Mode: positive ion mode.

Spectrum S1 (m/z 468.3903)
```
(89.0601,100%)
(133.0858,51%)
(219.1741,19%) <C15H23O+>
(109.1014,16%) <C8H13+>
(57.0707,13%) <C4H9+>
(71.0861,12%) <C5H11+>
(177.1113,11%)
(165.0907,9%) <C10H13O2+>
(67.0547,9%) <C5H7+>
(85.1015,9%) <C6H13+>
(81.0700,8%) <C6H9+>
(83.0859,7%) <C6H11+>
(95.0857,6%) <C7H11+>
(283.1746,5%) <C12H27O7+>
(123.1174,4%) <C9H15+>
(69.0703,4%) <C5H9+>
(195.1229,4%)
(250.1794,4%)
(167.9932,3%)
(97.1014,3%)
(134.0883,3%)
```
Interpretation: Likely formula C24H50O7 ([M+NH4]+, ion C24H54NO7+). Elutes at 34.6 min.
Possible structures for C24H50O7 [M+NH4]+ (probability): Hexaethylene glycol monododecyl ether, CCCCCCCCCCCCOCCOCCOCCOCCOCCOCCO (31%) | other (69%)

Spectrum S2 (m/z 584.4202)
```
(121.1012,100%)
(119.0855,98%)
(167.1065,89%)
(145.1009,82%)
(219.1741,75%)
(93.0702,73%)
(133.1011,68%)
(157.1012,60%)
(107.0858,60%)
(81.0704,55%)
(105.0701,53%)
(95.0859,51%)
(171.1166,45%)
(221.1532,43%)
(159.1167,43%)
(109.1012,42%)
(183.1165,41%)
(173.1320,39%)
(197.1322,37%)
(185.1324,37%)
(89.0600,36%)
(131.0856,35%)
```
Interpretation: Small ions: 171.1166 C13H15+, 159.1167 C12H15+, 157.1012 C12H13+, 145.1009 C11H13+, 133.1011 C10H13+, 131.0856 C10H11+, 121.1012 C9H13+, 119.0855 C9H11+, 109.1012 C8H13+, 107.0858 C8H11+, 105.0701 C8H9+, 95.0859 C7H11+, 93.0702 C7H9+, 89.0600 C4H9O2+, 81.0704 C6H9+. No confident formula. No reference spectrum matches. Elutes at 34.7 min.

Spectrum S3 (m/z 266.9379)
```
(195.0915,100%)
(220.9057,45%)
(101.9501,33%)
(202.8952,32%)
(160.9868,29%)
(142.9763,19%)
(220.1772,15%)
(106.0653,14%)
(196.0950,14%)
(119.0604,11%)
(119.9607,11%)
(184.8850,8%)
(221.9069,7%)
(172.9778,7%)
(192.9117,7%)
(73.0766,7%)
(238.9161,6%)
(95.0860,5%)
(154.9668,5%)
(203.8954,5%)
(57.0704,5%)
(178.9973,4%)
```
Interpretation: No confident formula. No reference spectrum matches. Elutes at 34.7 min.

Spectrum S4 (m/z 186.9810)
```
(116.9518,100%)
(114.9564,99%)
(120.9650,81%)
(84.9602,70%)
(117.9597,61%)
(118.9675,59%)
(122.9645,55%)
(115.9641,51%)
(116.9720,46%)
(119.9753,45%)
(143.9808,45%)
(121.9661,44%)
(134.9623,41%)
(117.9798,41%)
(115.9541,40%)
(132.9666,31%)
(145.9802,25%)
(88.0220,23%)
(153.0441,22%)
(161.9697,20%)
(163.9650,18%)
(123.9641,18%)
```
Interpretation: Likely inorganic or metal-containing ion. Elutes at 34.7 min.

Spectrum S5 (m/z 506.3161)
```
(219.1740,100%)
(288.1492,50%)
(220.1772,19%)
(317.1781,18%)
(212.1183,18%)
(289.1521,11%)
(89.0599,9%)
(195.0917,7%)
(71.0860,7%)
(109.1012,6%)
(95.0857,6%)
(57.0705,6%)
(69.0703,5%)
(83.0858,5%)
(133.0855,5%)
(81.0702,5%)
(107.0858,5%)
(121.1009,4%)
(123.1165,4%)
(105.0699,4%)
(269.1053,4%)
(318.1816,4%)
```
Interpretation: Small ions: 109.1012 C8H13+, 95.0857 C7H11+, 89.0599 C4H9O2+, 83.0858 C6H11+, 81.0702 C6H9+, 71.0860 C5H11+, 69.0703 C5H9+. No confident formula. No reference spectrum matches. Elutes at 34.8 min.

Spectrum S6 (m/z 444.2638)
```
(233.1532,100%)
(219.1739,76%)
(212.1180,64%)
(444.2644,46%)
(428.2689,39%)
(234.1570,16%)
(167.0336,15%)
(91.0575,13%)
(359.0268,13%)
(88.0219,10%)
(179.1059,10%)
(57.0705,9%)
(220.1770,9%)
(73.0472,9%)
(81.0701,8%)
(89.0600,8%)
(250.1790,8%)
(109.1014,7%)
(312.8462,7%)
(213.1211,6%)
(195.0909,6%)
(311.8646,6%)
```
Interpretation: Small ions: 109.1014 C8H13+, 89.0600 C4H9O2+, 81.0701 C6H9+. No confident formula. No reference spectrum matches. Elutes at 34.8 min.

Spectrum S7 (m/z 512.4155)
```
(89.0601,100%) <C4H9O2+>
(133.0858,59%) <C6H13O3+>
(219.1742,30%) <C15H23O+>
(81.0702,14%) <C6H9+>
(95.0856,10%) <C7H11+>
(57.0704,10%) <C4H9+>
(212.1175,9%)
(296.1382,9%)
(71.0861,8%) <C5H11+>
(123.1165,8%) <C9H15+>
(97.1013,7%) <C7H13+>
(177.1120,7%) <C8H17O4+>
(109.1011,7%) <C8H13+>
(85.1016,6%) <C6H13+>
(69.0705,5%) <C5H9+>
(83.0859,5%) <C6H11+>
(55.0548,5%) <C4H7+>
(107.0858,5%) <C8H11+>
(67.0547,5%) <C5H7+>
(85.0288,5%) <C4H5O2+>
(318.1816,4%)
(294.1252,4%)
```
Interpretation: Ion formula probably C26H58NO8+. Elutes at 34.8 min.
Possible structures for C26H54O8 [M+NH4]+ (probability): Dodecylheptaglycol, CCCCCCCCCCCCOCCOCCOCCOCCOCCOCCOCCO (35%) | other (65%)

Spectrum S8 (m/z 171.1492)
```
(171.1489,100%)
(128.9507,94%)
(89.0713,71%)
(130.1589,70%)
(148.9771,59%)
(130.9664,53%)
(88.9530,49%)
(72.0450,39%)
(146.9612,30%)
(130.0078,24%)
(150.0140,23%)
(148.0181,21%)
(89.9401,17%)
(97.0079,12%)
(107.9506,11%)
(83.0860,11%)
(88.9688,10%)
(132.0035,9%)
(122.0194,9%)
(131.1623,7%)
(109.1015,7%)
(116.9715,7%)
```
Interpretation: Likely formula C9H18N2O ([M+H]+, ion C9H19N2O+). Much of the strong signal is not assigned to this ion. Elutes at 34.8 min.

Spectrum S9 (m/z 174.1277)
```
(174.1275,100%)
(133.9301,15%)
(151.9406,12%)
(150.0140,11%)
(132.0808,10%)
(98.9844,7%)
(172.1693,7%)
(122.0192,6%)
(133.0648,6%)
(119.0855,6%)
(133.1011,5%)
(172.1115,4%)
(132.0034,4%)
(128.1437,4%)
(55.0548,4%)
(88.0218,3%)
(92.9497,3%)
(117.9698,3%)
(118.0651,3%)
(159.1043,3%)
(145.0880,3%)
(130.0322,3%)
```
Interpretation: Ion formula probably C12H16N+. The call may need more than this one scan. Elutes at 34.8 min.

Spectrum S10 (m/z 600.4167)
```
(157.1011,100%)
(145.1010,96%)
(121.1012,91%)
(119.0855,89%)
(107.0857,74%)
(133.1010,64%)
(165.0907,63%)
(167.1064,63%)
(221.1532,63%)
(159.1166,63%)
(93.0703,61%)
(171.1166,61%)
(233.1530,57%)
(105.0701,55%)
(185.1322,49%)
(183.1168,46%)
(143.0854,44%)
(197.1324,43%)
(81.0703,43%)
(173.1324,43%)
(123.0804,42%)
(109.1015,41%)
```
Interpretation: Small ions: 173.1324 C13H17+, 171.1166 C13H15+, 159.1166 C12H15+, 157.1011 C12H13+, 145.1010 C11H13+, 143.0854 C11H11+, 133.1010 C10H13+, 123.0804 C8H11O+, 121.1012 C9H13+, 119.0855 C9H11+, 109.1015 C8H13+, 107.0857 C8H11+, 105.0701 C8H9+, 93.0703 C7H9+, 81.0703 C6H9+. No confident formula. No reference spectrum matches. Elutes at 34.8 min.

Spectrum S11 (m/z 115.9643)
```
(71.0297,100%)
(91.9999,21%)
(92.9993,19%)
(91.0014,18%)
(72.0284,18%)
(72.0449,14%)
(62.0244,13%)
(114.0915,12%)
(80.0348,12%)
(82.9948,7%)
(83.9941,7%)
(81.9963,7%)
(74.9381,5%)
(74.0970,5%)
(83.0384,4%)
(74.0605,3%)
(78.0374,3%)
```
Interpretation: No confident formula. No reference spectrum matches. Elutes at 34.8 min.

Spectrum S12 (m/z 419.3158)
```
(71.0861,100%) <C5H11+>
(149.0232,65%) <C8H5O3+>
(85.1016,49%) <C6H13+>
(57.0706,46%) <C4H9+>
(155.0101,23%)
(81.0702,19%) <C6H9+>
(95.0857,18%) <C7H11+>
(83.0857,12%) <C6H11+>
(109.1012,12%) <C8H13+>
(212.1170,12%)
(123.1166,9%) <C9H15+>
(97.1015,9%) <C7H13+>
(106.0654,9%)
(121.1012,8%) <C9H13+>
(116.0529,8%)
(145.1008,7%) <C11H13+>
(69.0704,7%) <C5H9+>
(93.0703,7%) <C7H9+>
(89.0601,7%)
(297.0631,7%)
(109.0652,6%) <C7H9O+>
(67.0548,6%) <C5H7+>
```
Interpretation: Tentatively Diisononyl phthalate, CC(C)CCCCCCOC(=O)c1ccccc1C(=O)OCCCCCCC(C)C or a related isomer (C26H42O4, [M+H]+). Likely class: Benzene and substituted derivatives. Elutes at 34.8 min.
Possible structures for C26H42O4 [M+H]+ (probability): Diisononyl phthalate, CC(C)CCCCCCOC(=O)c1ccccc1C(=O)OCCCCCCC(C)C (59%) | Bis(3,5,5-trimethylhexyl) phthalate, CC(CCOC(=O)c1ccccc1C(=O)OCCC(C)CC(C)(C)C)CC(C)(C)C (4%) | other (37%)

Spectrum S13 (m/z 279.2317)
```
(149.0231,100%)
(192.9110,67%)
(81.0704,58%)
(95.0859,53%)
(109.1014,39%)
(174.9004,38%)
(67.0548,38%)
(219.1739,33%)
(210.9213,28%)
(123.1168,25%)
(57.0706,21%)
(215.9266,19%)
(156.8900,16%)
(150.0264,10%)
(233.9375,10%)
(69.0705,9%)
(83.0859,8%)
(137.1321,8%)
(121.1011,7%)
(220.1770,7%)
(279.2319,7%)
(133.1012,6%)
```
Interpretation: Ion formula C18H31O2+; adduct and structure open. Elutes at 34.8 min.

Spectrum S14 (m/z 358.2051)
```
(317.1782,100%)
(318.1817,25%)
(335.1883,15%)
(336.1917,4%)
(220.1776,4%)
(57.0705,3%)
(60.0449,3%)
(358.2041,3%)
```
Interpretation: Candidate ion formulas, none certain: C18H32NO4S+, score 0.12. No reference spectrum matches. Elutes at 34.8 min.

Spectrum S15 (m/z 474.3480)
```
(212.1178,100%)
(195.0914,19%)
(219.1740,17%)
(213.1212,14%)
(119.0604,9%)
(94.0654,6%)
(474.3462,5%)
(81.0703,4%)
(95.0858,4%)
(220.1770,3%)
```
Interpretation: Small ions: 119.0604 C7H7N2+, 94.0654 C6H8N+. No confident formula. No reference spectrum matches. Elutes at 34.8 min.

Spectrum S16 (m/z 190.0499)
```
(149.0232,100%) <C8H5O3+ (C2H3N lost)>
(105.9632,37%)
(149.9526,11%)
(150.0266,10%)
(128.0193,8%)
(167.9632,5%)
(140.9513,3%)
```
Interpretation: Ion formula probably C10H8NO3+. Elutes at 34.9 min.

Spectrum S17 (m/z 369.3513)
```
(161.1322,100%) <C12H17+>
(147.1167,95%) <C11H15+>
(95.0859,84%) <C7H11+>
(135.1168,75%) <C10H15+>
(109.1014,72%) <C8H13+>
(81.0704,65%) <C6H9+>
(369.3502,64%) <C27H45+ precursor>
(123.1168,58%) <C9H15+>
(83.0860,44%) <C6H11+>
(89.0602,42%)
(71.0861,39%) <C5H11+>
(97.1014,39%) <C7H13+>
(149.1327,38%) <C11H17+>
(175.1479,38%) <C13H19+>
(57.0706,36%) <C4H9+>
(133.1011,34%) <C10H13+>
(121.1009,33%) <C9H13+>
(116.1070,32%)
(129.0547,25%)
(107.0857,25%) <C8H11+>
(93.0703,25%) <C7H9+>
(69.0704,25%) <C5H9+>
```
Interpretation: Tentatively 5-beta-cholestan-3-beta,6-beta-diol, CC(C)CCCC(C)C1CCC2C3CC(O)C4CC(O)CCC4(C)C3CCC12C or a related isomer (C27H48O2, [M+H-2H2O]+). Elutes at 34.9 min.

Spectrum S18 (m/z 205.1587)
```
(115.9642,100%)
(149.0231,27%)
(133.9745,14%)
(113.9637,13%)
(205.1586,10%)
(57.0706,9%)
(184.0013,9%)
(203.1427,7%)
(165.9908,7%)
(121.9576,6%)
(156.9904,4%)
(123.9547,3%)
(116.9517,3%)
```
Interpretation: Ion formula probably C14H21O+. The call may need more than this one scan. Elutes at 34.9 min.

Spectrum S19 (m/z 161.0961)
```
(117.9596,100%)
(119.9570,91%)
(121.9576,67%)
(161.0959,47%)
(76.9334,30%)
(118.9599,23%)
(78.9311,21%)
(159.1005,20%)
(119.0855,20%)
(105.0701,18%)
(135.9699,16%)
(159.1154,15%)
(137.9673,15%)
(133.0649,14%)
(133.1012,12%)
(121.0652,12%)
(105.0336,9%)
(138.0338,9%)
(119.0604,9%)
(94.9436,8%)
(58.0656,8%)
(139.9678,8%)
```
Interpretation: Ion formula probably C11H13O+. The call may need more than this one scan. Much of the strong signal is not assigned to this ion. Elutes at 34.9 min.

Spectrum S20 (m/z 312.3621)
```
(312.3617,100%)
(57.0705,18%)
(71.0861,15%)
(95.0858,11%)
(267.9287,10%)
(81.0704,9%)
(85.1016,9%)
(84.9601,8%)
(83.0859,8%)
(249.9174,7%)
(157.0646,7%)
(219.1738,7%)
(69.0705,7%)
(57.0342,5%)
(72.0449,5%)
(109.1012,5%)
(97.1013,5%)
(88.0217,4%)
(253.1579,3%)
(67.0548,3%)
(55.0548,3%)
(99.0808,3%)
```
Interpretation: Likely formula C21H42 ([M+NH4]+, ion C21H46N+). Elutes at 34.9 min.

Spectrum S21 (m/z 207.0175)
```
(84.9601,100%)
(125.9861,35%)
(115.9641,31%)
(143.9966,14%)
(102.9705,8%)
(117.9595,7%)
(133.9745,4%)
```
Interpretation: Likely inorganic or metal-containing ion. Elutes at 34.9 min.

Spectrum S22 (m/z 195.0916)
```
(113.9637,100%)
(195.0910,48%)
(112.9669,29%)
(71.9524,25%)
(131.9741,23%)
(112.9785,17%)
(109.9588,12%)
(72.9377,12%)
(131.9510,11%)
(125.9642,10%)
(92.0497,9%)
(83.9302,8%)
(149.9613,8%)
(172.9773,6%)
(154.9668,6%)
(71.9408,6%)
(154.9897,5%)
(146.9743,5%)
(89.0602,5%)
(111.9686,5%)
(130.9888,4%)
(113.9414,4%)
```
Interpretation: Ion formula C13H11N2+; adduct and structure open. Possibly formed in the source. Much of the strong signal is not assigned to this ion. Elutes at 35.0 min.

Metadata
Organism or sample type: Nelumbo nucifera
MS platform: Q Exactive
Study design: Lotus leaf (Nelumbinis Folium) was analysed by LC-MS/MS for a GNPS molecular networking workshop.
Sample: material: leaf; method: Q Exactive
Project: Workshop molecular network
Keywords: Lotus leaf (Nelumbinis Folium), GNPS
Repository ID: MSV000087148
